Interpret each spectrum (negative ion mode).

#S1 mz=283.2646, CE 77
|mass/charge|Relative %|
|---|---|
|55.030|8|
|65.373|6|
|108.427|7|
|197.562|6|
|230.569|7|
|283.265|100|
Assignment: Composition C18H35O2-; not identified further. This scan alone may not settle the call. RT = 3.4 min

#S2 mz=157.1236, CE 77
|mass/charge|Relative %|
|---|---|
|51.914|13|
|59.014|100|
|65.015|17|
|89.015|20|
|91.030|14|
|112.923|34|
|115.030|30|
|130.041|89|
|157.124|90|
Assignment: C9H17O2-; most likely C9H18O2 as [M-H]-. No structure assigned. The spectrum may be mixed. RT = 3.4 min

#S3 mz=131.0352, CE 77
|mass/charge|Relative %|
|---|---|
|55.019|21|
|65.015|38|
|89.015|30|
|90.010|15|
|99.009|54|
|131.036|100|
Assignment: Best ion formula, uncertain: C5H7O4-. RT = 3.4 min

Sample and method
Mass spectrometer: Thermo Orbitrap Exploris 240
Sample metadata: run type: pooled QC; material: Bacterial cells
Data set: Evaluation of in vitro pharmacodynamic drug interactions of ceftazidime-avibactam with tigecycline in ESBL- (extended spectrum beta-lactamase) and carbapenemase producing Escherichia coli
